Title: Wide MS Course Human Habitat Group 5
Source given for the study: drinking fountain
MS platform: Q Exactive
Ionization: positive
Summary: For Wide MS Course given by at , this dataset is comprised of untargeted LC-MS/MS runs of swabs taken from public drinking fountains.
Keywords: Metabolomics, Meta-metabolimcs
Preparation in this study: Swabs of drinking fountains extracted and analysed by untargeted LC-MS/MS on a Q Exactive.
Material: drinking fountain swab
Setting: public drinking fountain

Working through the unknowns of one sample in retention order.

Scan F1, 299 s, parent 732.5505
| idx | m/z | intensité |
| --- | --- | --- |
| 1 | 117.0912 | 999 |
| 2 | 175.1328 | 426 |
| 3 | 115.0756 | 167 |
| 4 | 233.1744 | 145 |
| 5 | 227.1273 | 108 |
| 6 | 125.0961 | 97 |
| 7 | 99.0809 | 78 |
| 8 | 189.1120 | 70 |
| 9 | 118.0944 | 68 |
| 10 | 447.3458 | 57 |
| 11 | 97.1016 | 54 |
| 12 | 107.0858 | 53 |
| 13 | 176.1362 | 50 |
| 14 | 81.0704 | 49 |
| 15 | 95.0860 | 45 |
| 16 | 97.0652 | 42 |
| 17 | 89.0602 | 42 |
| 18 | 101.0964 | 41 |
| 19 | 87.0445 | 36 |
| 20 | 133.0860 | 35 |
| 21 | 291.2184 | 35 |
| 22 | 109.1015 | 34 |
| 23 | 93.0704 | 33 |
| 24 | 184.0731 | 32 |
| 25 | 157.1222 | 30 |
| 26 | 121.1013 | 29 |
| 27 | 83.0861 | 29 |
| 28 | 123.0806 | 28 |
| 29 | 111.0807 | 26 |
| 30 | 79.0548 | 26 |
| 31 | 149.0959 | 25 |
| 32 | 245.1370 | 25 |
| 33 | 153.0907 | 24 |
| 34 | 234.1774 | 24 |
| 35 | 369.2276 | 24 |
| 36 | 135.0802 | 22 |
Tentatively PPG (12), CC(O)COC(C)COC(C)COC(C)COC(C)COC(C)COC(C)COC(C)COC(C)COC(C)COC(C)COC(C)CO (C36H74O13, [M+NH4]+). Likely class: Organooxygen compounds.
Ranked candidates for C36H74O13 [M+NH4]+: PPG (12), CC(O)COC(C)COC(C)COC(C)COC(C)COC(C)COC(C)COC(C)COC(C)COC(C)COC(C)COC(C)CO (0.69) | OCCCOCCCOCCCOCCCOCCCOCCCOCCCOCCCOCCCOCCCOCCCOCCCO (0.05) | none of these (0.26)
Assigned peaks: 81.0704 C6H9+ | 89.0602 C4H9O2+ | 95.0860 C7H11+ | 97.0652 C6H9O+ | 97.1016 C7H13+ | 99.0809 C6H11O+ | 101.0964 C6H13O+ | 107.0858 C8H11+ | 115.0756 C6H11O2+ | 117.0912 C6H13O2+ | 175.1328 C9H19O3+ | 189.1120 C9H17O4+ | 227.1273 C12H19O4+ | 233.1744 C12H25O4+

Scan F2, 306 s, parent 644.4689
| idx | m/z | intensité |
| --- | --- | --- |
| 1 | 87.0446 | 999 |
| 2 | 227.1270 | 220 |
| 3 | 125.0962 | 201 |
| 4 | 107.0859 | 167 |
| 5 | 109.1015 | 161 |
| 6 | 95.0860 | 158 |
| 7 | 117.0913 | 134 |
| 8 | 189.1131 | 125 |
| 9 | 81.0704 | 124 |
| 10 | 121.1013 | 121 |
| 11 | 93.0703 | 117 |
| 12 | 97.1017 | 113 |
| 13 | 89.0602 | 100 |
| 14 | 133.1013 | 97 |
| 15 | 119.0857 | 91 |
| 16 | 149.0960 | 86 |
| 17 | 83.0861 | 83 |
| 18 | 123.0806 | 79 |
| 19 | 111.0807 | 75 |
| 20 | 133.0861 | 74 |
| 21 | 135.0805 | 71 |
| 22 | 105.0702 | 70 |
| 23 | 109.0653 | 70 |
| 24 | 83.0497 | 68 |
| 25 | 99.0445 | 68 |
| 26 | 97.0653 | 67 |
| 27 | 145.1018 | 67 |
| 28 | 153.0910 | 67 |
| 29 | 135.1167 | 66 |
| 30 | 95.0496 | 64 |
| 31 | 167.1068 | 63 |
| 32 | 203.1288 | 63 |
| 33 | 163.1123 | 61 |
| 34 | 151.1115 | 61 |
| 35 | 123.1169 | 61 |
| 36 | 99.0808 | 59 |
Low-mass fragments fit 163.1123 C11H15O+, 145.1018 C11H13+, 135.1167 C10H15+, 133.1013 C10H13+, 133.0861 C6H13O3+, 123.1169 C9H15+, 119.0857 C9H11+, 117.0913 C6H13O2+, 111.0807 C7H11O+, 109.1015 C8H13+, 109.0653 C7H9O+, 107.0859 C8H11+, 105.0702 C8H9+, 99.0808 C6H11O+, 99.0445 C5H7O2+, 97.1017 C7H13+, 97.0653 C6H9O+, 95.0860 C7H11+, 95.0496 C6H7O+, 93.0703 C7H9+, 89.0602 C4H9O2+, 87.0446 C4H7O2+, 83.0861 C6H11+, 83.0497 C5H7O+, 81.0704 C6H9+. Tentative formulas, best first: C42H62NO4+, score 0.11.

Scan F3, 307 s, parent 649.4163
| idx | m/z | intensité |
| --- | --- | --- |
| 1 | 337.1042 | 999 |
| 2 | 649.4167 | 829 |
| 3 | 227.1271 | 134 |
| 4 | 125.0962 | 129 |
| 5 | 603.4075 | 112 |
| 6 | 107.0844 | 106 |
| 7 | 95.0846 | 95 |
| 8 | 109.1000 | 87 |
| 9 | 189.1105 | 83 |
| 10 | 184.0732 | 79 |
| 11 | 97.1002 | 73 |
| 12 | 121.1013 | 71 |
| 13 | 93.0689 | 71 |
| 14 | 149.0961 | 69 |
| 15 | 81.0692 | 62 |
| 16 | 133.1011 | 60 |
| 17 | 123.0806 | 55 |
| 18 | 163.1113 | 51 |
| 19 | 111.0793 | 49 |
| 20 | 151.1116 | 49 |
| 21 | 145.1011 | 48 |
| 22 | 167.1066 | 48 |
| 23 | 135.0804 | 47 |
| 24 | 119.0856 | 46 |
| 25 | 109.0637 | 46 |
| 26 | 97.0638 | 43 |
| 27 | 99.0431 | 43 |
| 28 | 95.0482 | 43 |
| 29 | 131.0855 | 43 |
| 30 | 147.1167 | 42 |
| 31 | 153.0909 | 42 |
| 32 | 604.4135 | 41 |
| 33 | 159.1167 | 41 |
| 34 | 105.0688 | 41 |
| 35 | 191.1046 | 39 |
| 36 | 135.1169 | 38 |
Low-mass fragments fit 133.1011 C10H13+. Tentative formulas, best first: C34H57N4O8+, score 0.09.

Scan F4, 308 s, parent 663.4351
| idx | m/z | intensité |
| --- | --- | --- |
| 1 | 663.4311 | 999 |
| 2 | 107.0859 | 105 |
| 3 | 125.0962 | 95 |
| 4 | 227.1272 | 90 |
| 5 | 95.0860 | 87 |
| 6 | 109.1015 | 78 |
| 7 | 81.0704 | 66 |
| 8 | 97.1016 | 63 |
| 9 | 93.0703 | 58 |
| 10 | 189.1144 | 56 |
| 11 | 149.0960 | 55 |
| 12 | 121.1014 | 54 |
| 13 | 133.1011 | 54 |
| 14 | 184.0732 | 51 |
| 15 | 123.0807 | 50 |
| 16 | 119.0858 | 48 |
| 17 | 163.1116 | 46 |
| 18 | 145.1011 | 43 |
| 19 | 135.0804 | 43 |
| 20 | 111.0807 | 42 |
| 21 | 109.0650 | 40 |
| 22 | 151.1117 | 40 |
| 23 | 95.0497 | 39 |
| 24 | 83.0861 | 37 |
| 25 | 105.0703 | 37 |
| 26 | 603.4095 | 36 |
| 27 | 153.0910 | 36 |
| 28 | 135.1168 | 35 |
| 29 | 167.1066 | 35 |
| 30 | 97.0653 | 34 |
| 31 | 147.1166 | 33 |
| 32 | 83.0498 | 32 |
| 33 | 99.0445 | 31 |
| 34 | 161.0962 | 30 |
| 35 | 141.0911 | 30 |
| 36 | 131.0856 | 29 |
Low-mass fragments fit 151.1117 C10H15O+, 147.1166 C11H15+, 145.1011 C11H13+, 141.0911 C8H13O2+, 135.1168 C10H15+, 133.1011 C10H13+, 131.0856 C10H11+, 119.0858 C9H11+, 111.0807 C7H11O+, 109.1015 C8H13+, 109.0650 C7H9O+, 107.0859 C8H11+, 105.0703 C8H9+, 99.0445 C5H7O2+, 97.1016 C7H13+, 97.0653 C6H9O+, 95.0860 C7H11+, 95.0497 C6H7O+, 93.0703 C7H9+, 83.0861 C6H11+, 83.0498 C5H7O+, 81.0704 C6H9+.

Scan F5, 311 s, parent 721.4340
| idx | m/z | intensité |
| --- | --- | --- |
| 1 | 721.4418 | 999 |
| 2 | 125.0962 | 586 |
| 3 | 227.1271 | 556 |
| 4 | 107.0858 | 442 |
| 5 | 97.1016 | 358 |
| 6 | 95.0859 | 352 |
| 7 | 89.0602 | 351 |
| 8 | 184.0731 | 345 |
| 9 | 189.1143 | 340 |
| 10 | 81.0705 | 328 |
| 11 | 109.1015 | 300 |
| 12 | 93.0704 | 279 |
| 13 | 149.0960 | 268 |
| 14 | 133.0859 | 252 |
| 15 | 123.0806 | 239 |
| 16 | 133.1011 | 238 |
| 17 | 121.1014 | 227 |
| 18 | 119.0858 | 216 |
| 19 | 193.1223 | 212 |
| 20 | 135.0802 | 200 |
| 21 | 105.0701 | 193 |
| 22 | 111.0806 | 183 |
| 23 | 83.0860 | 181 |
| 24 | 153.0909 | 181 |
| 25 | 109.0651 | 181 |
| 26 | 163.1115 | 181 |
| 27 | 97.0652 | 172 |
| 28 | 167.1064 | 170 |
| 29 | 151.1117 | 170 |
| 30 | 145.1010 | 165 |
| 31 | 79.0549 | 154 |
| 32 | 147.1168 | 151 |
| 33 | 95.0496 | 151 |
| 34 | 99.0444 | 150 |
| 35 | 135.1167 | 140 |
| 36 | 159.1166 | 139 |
Low-mass fragments fit 159.1166 C12H15+, 151.1117 C10H15O+, 147.1168 C11H15+, 145.1010 C11H13+, 135.1167 C10H15+, 133.1011 C10H13+, 133.0859 C6H13O3+, 119.0858 C9H11+, 111.0806 C7H11O+, 109.1015 C8H13+, 109.0651 C7H9O+, 107.0858 C8H11+, 105.0701 C8H9+, 99.0444 C5H7O2+, 97.1016 C7H13+, 97.0652 C6H9O+, 95.0859 C7H11+, 95.0496 C6H7O+, 93.0704 C7H9+, 89.0602 C4H9O2+, 83.0860 C6H11+, 81.0705 C6H9+, 79.0549 C6H7+. Possible markers: 133.0859 (polyethylene glycol unit), 89.0602 (polyethylene glycol unit). Tentative formulas, best first: C36H65O14+, score 0.11.

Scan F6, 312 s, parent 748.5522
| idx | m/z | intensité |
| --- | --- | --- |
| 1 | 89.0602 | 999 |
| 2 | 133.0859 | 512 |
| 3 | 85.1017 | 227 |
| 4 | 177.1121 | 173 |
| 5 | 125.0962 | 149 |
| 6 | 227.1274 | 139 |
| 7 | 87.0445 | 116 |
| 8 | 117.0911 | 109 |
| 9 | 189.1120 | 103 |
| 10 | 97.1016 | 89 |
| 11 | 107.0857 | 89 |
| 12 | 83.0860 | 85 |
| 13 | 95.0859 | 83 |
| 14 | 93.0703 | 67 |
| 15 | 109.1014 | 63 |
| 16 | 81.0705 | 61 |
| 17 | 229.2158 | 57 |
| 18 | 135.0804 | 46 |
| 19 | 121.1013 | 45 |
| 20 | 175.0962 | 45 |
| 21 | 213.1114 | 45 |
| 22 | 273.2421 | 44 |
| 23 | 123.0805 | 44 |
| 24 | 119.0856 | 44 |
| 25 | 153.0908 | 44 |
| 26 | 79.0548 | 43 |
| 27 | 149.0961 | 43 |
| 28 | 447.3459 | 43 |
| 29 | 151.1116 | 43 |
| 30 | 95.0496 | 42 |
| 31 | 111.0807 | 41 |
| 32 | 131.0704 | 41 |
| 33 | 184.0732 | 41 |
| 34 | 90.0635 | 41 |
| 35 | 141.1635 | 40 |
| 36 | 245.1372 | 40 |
Low-mass fragments fit 133.0859 C6H13O3+, 117.0911 C6H13O2+, 109.1014 C8H13+, 107.0857 C8H11+, 97.1016 C7H13+, 95.0859 C7H11+, 93.0703 C7H9+, 89.0602 C4H9O2+, 87.0445 C4H7O2+, 85.1017 C6H13+, 83.0860 C6H11+, 81.0705 C6H9+. Possible markers: 133.0859 (polyethylene glycol unit), 89.0602 (polyethylene glycol unit).

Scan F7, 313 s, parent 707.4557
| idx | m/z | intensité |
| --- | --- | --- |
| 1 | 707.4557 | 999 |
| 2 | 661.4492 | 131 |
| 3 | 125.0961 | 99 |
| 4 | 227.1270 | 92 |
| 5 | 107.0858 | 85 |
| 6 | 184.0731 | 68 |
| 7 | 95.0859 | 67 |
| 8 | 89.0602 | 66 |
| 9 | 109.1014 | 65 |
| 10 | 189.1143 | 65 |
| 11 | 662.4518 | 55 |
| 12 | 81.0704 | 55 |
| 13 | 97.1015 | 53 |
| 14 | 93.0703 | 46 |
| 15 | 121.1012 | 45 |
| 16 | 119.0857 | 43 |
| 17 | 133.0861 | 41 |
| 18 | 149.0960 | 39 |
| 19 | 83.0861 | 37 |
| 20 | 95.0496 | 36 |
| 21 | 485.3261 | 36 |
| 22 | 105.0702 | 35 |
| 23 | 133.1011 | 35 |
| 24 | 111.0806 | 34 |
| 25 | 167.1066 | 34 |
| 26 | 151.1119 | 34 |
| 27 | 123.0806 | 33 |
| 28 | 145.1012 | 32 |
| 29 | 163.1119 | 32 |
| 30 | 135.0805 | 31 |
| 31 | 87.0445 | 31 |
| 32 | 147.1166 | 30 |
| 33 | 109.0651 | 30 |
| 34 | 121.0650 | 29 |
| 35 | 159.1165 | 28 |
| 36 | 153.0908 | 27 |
Neutral losses: CH2O2 to 661.4492. Low-mass fragments fit 163.1119 C11H15O+, 159.1165 C12H15+, 151.1119 C10H15O+, 147.1166 C11H15+, 145.1012 C11H13+, 133.1011 C10H13+, 133.0861 C6H13O3+, 121.0650 C8H9O+, 119.0857 C9H11+, 111.0806 C7H11O+, 109.1014 C8H13+, 109.0651 C7H9O+, 107.0858 C8H11+, 105.0702 C8H9+, 97.1015 C7H13+, 95.0859 C7H11+, 95.0496 C6H7O+, 93.0703 C7H9+, 89.0602 C4H9O2+, 87.0445 C4H7O2+, 83.0861 C6H11+, 81.0704 C6H9+. Possible markers: 133.0861 (polyethylene glycol unit), 89.0602 (polyethylene glycol unit).

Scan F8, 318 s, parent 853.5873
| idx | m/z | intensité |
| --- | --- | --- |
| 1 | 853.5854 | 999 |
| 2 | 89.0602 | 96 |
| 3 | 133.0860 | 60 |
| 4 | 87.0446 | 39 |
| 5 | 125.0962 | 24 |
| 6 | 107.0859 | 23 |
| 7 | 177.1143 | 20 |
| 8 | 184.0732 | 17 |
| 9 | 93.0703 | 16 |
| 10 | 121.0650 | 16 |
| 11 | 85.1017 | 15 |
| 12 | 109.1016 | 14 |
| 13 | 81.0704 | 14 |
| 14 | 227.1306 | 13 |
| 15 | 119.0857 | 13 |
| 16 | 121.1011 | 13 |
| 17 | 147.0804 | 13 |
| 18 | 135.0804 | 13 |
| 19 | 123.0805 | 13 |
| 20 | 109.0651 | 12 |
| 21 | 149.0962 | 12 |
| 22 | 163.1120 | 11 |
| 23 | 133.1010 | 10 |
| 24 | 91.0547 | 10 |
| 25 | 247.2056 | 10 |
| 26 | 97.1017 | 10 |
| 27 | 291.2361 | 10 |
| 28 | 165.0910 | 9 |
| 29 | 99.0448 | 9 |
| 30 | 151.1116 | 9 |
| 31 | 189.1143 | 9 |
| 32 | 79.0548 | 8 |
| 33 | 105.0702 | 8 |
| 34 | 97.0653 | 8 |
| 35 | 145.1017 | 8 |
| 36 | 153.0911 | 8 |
Best ion formula, uncertain: C42H86NaO15+. This ion alone may not settle the call.
Assigned peaks: 79.0548 C6H7+ | 81.0704 C6H9+ | 85.1017 C6H13+ | 87.0446 C4H7O2+ | 89.0602 C4H9O2+ | 91.0547 C7H7+ | 93.0703 C7H9+ | 97.0653 C6H9O+ | 97.1017 C7H13+ | 99.0448 C5H7O2+ | 105.0702 C8H9+ | 107.0859 C8H11+ | 109.0651 C7H9O+ | 109.1016 C8H13+ | 119.0857 C9H11+ | 121.0650 C8H9O+ | 133.0860 C6H13O3+ | 133.1010 C10H13+ | 145.1017 C11H13+ | 147.0804 C10H11O+ | 151.1116 C10H15O+ | 153.0911 C9H13O2+ | 163.1120 C11H15O+ | 165.0910 C10H13O2+ | 184.0732 C9H12O4+• | 247.2056 C17H27O+ | 853.5854 C42H86NaO15+ (precursor)

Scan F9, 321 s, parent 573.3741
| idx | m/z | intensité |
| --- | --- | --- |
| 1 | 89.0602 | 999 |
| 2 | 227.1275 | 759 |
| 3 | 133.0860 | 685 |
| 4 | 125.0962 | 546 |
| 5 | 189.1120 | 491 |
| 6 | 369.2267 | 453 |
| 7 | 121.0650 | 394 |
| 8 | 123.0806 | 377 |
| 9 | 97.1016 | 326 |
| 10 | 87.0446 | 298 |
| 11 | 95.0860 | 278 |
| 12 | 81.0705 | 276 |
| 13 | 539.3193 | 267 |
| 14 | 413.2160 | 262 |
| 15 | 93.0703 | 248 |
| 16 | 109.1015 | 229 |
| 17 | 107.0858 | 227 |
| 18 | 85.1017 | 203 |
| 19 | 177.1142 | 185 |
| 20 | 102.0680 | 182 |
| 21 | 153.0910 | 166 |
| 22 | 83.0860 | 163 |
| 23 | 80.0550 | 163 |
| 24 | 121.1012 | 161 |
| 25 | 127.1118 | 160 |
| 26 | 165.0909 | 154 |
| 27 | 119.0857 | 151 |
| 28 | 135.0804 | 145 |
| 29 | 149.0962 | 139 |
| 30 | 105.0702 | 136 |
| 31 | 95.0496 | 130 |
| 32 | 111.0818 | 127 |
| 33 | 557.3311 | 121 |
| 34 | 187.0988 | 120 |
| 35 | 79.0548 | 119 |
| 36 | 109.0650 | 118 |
Low-mass fragments fit 133.0860 C6H13O3+, 127.1118 C8H15O+, 121.0650 C8H9O+, 119.0857 C9H11+, 109.1015 C8H13+, 109.0650 C7H9O+, 107.0858 C8H11+, 105.0702 C8H9+, 97.1016 C7H13+, 95.0860 C7H11+, 95.0496 C6H7O+, 93.0703 C7H9+, 89.0602 C4H9O2+, 87.0446 C4H7O2+, 85.1017 C6H13+, 83.0860 C6H11+, 81.0705 C6H9+, 79.0548 C6H7+. Possible markers: 133.0860 (polyethylene glycol unit), 89.0602 (polyethylene glycol unit). Tentative formulas, best first: C29H53N2O9+, score 0.33.

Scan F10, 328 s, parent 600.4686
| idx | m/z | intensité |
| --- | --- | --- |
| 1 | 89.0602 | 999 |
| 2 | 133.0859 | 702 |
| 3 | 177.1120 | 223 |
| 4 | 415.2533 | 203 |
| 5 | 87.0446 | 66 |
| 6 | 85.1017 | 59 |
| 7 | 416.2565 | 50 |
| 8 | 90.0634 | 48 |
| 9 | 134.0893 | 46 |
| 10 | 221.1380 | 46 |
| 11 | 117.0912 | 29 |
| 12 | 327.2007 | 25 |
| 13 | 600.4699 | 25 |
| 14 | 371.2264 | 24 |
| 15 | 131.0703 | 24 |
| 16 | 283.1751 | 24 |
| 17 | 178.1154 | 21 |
[M+NH4]+ of C30H62O10; probably Polidocanol, CCCCCCCCCCCCOCCOCCOCCOCCOCCOCCOCCOCCOCCO or a near isomer.
Ranked candidates for C30H62O10 [M+NH4]+: Polidocanol, CCCCCCCCCCCCOCCOCCOCCOCCOCCOCCOCCOCCOCCO (0.71) | none of these (0.29)
Assigned peaks: 85.1017 C6H13+ | 87.0446 C4H7O2+ | 89.0602 C4H9O2+ | 133.0859 C6H13O3+ | 177.1120 C8H17O4+ | 221.1380 C10H21O5+ | 415.2533 C18H39O10+ | 600.4699 C30H66NO10+ (precursor)

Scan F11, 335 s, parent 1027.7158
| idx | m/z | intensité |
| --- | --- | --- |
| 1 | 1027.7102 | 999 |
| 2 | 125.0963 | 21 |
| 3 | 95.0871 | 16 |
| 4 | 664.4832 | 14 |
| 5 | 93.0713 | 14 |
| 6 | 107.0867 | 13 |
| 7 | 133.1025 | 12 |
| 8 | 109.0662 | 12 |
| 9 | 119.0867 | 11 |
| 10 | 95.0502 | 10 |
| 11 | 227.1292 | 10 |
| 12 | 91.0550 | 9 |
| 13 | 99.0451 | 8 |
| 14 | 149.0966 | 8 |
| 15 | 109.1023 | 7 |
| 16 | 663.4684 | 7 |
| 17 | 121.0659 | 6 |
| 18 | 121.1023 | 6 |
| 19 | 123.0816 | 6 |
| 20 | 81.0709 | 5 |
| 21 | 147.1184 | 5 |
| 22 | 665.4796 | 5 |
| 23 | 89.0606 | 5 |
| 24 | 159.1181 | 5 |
Best ion formula, uncertain: C51H104NaO18+. This ion alone may not settle the call.

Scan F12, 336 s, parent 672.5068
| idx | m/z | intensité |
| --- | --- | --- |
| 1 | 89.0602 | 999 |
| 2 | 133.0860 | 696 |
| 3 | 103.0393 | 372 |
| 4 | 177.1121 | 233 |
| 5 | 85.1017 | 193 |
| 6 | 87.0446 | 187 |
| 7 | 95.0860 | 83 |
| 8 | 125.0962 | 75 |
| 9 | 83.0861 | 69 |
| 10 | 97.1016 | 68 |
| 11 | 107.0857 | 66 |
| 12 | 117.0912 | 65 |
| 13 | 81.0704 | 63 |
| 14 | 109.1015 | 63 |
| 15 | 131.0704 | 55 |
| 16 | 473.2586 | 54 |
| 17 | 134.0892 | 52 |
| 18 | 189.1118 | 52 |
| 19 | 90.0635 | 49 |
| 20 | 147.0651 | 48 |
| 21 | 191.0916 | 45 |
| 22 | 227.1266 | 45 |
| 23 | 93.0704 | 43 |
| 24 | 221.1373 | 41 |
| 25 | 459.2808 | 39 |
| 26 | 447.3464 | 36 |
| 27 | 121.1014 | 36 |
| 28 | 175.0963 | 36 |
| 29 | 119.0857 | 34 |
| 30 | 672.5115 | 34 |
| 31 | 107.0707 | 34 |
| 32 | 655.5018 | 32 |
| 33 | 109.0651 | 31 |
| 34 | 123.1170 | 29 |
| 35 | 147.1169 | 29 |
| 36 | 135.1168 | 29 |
Low-mass fragments fit 133.0860 C6H13O3+, 131.0704 C6H11O3+, 117.0912 C6H13O2+, 109.1015 C8H13+, 107.0857 C8H11+, 103.0393 C4H7O3+, 97.1016 C7H13+, 95.0860 C7H11+, 89.0602 C4H9O2+, 87.0446 C4H7O2+, 85.1017 C6H13+, 83.0861 C6H11+, 81.0704 C6H9+. Possible markers: 133.0860 (polyethylene glycol unit), 89.0602 (polyethylene glycol unit). Tentative formulas, best first: C37H70NO9+, score 0.12.

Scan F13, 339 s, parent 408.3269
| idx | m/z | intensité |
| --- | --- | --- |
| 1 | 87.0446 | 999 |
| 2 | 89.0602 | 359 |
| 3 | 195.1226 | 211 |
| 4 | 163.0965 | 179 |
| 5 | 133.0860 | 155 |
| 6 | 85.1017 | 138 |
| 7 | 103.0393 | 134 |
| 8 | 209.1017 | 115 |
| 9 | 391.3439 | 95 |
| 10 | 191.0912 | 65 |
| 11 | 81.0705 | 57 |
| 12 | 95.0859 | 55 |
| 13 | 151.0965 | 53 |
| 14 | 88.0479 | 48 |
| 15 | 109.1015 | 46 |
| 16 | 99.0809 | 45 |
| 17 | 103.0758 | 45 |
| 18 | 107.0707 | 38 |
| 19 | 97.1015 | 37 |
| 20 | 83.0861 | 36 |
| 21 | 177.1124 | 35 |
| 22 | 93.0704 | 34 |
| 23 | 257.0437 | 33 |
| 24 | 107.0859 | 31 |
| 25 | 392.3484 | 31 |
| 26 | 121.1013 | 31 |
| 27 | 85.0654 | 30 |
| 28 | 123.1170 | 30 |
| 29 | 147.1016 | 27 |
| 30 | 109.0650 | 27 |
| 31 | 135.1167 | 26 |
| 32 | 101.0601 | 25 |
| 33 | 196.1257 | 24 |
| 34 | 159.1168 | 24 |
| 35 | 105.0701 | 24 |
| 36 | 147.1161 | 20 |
Low-mass fragments fit 133.0860 C6H13O3+, 103.0393 C4H7O3+, 95.0859 C7H11+, 89.0602 C4H9O2+, 87.0446 C4H7O2+, 85.1017 C6H13+, 81.0705 C6H9+. Possible markers: 133.0860 (polyethylene glycol unit), 89.0602 (polyethylene glycol unit).

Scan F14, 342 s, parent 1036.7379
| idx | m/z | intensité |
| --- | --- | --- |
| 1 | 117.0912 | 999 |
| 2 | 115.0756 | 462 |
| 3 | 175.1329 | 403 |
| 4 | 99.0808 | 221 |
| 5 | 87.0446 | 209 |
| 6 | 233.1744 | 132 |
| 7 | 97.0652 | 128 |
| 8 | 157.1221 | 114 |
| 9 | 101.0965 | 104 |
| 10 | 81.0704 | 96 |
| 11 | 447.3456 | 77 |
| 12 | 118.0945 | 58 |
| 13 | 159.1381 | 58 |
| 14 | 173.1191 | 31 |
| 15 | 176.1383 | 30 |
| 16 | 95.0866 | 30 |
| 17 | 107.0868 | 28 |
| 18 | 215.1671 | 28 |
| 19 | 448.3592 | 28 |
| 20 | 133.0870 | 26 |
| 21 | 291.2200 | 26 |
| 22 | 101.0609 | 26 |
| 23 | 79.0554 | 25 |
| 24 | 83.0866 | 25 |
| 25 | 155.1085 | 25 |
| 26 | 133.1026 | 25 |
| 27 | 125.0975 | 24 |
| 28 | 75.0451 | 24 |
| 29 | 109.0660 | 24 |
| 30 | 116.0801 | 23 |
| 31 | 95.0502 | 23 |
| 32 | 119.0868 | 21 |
Low-mass fragments fit 159.1381 C9H19O2+, 117.0912 C6H13O2+, 115.0756 C6H11O2+, 101.0965 C6H13O+, 99.0808 C6H11O+, 97.0652 C6H9O+, 87.0446 C4H7O2+, 81.0704 C6H9+.

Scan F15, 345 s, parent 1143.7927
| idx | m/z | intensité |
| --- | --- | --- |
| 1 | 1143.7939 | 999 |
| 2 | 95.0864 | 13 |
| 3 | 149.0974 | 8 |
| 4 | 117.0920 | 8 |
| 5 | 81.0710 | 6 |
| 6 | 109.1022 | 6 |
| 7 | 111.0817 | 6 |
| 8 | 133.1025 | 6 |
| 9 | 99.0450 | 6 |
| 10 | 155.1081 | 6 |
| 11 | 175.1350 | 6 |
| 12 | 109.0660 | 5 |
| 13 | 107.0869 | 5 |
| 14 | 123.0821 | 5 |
Best ion formula, uncertain: C57H116NaO20+. This ion alone may not settle the call.

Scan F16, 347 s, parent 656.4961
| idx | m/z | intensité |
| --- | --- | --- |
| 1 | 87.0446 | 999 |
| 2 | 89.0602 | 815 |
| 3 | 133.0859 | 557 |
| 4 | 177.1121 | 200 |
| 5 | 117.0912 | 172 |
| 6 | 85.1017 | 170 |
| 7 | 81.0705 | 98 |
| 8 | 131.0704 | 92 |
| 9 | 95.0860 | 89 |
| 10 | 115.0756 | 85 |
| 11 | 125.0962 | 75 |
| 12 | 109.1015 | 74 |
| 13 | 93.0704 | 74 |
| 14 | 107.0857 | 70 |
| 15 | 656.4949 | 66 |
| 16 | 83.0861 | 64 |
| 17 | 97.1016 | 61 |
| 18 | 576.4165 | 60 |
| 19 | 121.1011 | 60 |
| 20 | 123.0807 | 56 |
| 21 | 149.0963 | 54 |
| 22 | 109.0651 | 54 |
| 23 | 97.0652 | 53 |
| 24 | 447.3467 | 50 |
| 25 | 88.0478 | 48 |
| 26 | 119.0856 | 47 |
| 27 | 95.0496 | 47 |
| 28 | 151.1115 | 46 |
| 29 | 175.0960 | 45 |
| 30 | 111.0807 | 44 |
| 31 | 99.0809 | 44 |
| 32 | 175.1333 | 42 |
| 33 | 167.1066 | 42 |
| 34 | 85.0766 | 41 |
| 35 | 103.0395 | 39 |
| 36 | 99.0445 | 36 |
Low-mass fragments fit 133.0859 C6H13O3+, 131.0704 C6H11O3+, 117.0912 C6H13O2+, 115.0756 C6H11O2+, 109.1015 C8H13+, 109.0651 C7H9O+, 107.0857 C8H11+, 97.1016 C7H13+, 97.0652 C6H9O+, 95.0860 C7H11+, 93.0704 C7H9+, 89.0602 C4H9O2+, 87.0446 C4H7O2+, 85.1017 C6H13+, 83.0861 C6H11+, 81.0705 C6H9+. Possible markers: 133.0859 (polyethylene glycol unit), 89.0602 (polyethylene glycol unit). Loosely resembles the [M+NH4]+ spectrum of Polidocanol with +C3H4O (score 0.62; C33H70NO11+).
